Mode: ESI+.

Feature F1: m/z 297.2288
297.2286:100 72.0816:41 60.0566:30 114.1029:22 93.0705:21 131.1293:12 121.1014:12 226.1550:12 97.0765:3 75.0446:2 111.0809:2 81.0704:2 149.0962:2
Tentative composition C15H29N4O2+. (p = 0.68). Energy setting: 27.5.
Assigned peaks: 72.0816 C4H10N+; 75.0446 C3H7O2+; 81.0704 C6H9+; 93.0705 C7H9+; 97.0765 C5H9N2+; 111.0809 C7H11O+; 114.1029 C5H12N3+; 121.1014 C9H13+; 131.1293 C5H15N4+; 149.0962 C10H13O+; 226.1550 C11H20N3O2+ (C4H9N lost); 297.2286 C15H29N4O2+ (precursor)

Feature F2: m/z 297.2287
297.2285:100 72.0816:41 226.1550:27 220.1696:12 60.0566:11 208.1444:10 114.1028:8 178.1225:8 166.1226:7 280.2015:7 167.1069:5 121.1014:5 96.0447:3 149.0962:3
Tentative composition C15H29N4O2+. (p = 0.68). Energy setting: 27.5.
Assigned peaks: 72.0816 C4H10N+; 96.0447 C5H6NO+; 114.1028 C5H12N3+; 121.1014 C9H13+; 149.0962 C10H13O+; 166.1226 C10H16NO+; 167.1069 C10H15O2+; 178.1225 C11H16NO+; 208.1444 C11H18N3O+ (C4H11NO lost); 220.1696 C14H22NO+ (CH7N3O lost); 226.1550 C11H20N3O2+ (C4H9N lost); 280.2015 C15H26N3O2+ (NH3 lost); 297.2285 C15H29N4O2+ (precursor)

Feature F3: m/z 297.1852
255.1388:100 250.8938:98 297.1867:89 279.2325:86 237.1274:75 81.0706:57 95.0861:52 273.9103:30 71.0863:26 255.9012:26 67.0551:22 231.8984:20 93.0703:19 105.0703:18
Tentative composition C20H25O2+. (p = 0.83). Energy setting: 27.5.
Assigned peaks: 67.0551 C5H7+; 71.0863 C5H11+; 81.0706 C6H9+; 93.0703 C7H9+; 95.0861 C7H11+; 105.0703 C8H9+; 237.1274 C17H17O+ (C3H8O lost); 255.1388 C17H19O2+ (C3H6 lost); 297.1867 C20H25O2+ (precursor)

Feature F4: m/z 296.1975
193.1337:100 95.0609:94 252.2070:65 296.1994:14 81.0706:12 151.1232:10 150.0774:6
Losses from the precursor: CO2 to 252.2070. Formula candidates: C15H26N3O3+, score 0.83. Assuming C15H26N3O3+: fragments: 252.2070 C14H26N3O+, 193.1337 C11H17N2O+, 151.1232 C9H15N2+, 95.0609 C5H7N2+, 81.0706 C6H9+. Energy setting: 27.5.

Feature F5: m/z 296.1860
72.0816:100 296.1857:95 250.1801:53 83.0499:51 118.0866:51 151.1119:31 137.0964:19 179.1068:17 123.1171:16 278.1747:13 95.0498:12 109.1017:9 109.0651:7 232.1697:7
Likely formula C16H25NO4 ([M+H]+, ion C16H26NO4+). Likely class: Carboxylic acids and derivatives. (p = 0.74). Energy setting: 27.5.
Structure candidates for C16H25NO4 [M+H]+, most likely first: CC(C)=CC(=O)CC(C)=CCC(=O)NC(C(=O)O)C(C)C (in silico): 0.18; CC=CCC1CC(=O)CC1CC(=O)NC(C(=O)O)C(C)C: 0.05; not listed: 0.77
Assigned peaks: 72.0816 C4H10N+; 83.0499 C5H7O+; 95.0498 C6H7O+; 109.0651 C7H9O+; 109.1017 C8H13+; 118.0866 C5H12NO2+; 123.1171 C9H15+; 137.0964 C9H13O+; 151.1119 C10H15O+; 179.1068 C11H15O2+; 232.1697 C15H22NO+ (CH2O2 + H2O lost); 250.1801 C15H24NO2+ (CH2O2 lost); 278.1747 C16H24NO3+ (H2O lost); 296.1857 C16H26NO4+ (precursor)

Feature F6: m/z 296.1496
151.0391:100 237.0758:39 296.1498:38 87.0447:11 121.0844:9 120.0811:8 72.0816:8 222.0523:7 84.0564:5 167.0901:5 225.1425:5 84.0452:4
Tentative composition C15H22NO5+. (p = 0.66). Energy setting: 27.5.
Assigned peaks: 72.0816 C4H10N+; 87.0447 C4H7O2+; 120.0811 C8H10N+; 151.0391 C8H7O3+; 237.0758 C12H13O5+ (C3H9N lost); 296.1498 C15H22NO5+ (precursor)

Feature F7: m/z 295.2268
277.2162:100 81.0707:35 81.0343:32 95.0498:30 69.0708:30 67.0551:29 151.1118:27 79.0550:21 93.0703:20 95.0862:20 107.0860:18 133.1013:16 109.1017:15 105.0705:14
Tentatively the lipid FA 18:3;O (C18H30O3, [M+H]+). (p = 0.55). Energy setting: 27.5.
Assigned peaks: 67.0551 C5H7+; 69.0708 C5H9+; 79.0550 C6H7+; 81.0343 C5H5O+; 81.0707 C6H9+; 93.0703 C7H9+; 95.0498 C6H7O+; 95.0862 C7H11+; 105.0705 C8H9+; 107.0860 C8H11+; 109.1017 C8H13+; 133.1013 C10H13+; 151.1118 C10H15O+; 277.2162 C18H29O2+ (H2O lost)

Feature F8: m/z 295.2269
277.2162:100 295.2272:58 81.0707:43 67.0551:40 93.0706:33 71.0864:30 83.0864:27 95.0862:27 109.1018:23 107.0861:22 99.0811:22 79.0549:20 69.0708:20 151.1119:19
Tentatively the lipid FA 18:3;O (C18H30O3, [M+H]+). (p = 0.55). Energy setting: 27.5.
Assigned peaks: 67.0551 C5H7+; 69.0708 C5H9+; 71.0864 C5H11+; 79.0549 C6H7+; 81.0707 C6H9+; 83.0864 C6H11+; 93.0706 C7H9+; 95.0862 C7H11+; 99.0811 C6H11O+; 107.0861 C8H11+; 109.1018 C8H13+; 151.1119 C10H15O+; 277.2162 C18H29O2+ (H2O lost); 295.2272 C18H31O3+ (precursor)

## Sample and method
Source given for the study: Selaginella moellendorffii
MS platform: Q Exactive
Dataset: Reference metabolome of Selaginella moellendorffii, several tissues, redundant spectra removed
